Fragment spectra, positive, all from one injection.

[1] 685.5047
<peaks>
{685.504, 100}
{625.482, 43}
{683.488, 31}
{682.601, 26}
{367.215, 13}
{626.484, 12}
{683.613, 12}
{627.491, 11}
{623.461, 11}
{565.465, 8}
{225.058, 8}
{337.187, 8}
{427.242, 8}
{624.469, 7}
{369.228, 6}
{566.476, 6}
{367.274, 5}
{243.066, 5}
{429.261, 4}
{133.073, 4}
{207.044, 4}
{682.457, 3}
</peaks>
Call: Ion formula probably C40H70NaO7+. A better scan would help confirm this. RT 10.3 min.

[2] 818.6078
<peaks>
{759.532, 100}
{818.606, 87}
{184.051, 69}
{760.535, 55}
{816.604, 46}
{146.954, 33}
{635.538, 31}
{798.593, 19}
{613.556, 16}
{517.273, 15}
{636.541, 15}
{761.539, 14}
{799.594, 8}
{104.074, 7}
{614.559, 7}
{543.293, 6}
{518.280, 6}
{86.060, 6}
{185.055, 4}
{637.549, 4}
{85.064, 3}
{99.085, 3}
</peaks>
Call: Precursor loses C3H9N to 759.532. By mass alone: 86.060 C4H8NO+. RT 8.9 min.

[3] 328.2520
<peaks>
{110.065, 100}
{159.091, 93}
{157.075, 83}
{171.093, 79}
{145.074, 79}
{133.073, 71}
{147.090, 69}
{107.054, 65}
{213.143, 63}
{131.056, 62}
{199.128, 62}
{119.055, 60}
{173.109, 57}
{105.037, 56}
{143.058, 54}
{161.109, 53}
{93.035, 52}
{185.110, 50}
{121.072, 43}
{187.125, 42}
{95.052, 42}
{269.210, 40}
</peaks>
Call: Not annotated. RT 5.5 min.

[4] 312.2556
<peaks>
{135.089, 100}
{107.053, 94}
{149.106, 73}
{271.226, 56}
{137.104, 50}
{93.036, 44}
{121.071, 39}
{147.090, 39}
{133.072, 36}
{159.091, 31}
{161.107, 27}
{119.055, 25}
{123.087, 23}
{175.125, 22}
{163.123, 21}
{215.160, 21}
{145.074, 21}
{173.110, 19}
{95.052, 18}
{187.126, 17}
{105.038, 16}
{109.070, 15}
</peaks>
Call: Unassigned. RT 7.0 min.

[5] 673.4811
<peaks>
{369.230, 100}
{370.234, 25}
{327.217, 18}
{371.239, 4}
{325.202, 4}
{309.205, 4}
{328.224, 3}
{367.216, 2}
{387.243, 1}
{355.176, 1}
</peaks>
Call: Formula candidates: C34H70N2NaO7S+ 0.33. RT 7.0 min.

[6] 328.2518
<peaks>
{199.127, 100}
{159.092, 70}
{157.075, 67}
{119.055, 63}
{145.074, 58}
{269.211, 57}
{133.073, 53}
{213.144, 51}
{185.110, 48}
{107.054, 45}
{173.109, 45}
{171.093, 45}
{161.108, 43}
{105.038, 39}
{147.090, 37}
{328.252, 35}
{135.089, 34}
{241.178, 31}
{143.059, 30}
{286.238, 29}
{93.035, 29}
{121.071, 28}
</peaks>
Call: By mass alone: 161.108 C10H13N2+, 159.092 C10H11N2+. Often a marker: 159.092 (tryptophan immonium); isomers are possible. RT 6.4 min.

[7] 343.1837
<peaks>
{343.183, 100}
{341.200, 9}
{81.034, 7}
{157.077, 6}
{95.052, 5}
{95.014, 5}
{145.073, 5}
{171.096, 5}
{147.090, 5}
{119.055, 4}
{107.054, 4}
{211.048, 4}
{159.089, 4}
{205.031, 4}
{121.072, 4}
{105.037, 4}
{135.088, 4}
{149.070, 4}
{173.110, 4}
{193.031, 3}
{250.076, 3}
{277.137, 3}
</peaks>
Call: By mass alone: 157.077 C10H9N2+, 81.034 C5H5O+. RT 7.2 min.

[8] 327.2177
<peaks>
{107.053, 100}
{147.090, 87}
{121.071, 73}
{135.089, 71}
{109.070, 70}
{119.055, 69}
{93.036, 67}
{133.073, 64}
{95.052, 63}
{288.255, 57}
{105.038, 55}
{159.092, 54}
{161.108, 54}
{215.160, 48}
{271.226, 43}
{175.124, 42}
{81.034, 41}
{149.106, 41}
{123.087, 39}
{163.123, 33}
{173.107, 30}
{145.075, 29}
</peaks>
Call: By mass alone: 173.107 C11H13N2+, 163.123 C10H15N2+, 161.108 C10H13N2+, 159.092 C10H11N2+, 81.034 C5H5O+. Often a marker: 159.092 (tryptophan immonium); isomers are possible. RT 7.6 min.

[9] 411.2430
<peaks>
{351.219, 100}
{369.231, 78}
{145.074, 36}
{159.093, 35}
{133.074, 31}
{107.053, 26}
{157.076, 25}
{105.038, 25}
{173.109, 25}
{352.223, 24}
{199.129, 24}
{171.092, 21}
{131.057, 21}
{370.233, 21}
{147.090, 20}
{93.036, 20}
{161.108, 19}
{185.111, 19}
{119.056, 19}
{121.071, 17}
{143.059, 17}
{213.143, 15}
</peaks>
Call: Precursor loses C2H2O to 369.231. By mass alone: 157.076 C10H9N2+. RT 7.1 min.

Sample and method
Organism: Sarcophyton glaucum
Instrument: maXis
Sample: extract: dichloromethane-methanol (1:1); method: C18 reverse phase, ESI positive, maXis; genotype: clade D; latitude and longitude as deposited: 7.18 N, 134.36 E; material: soft coral tissue, dried
Title: Sarcophyton coral samples from Palau
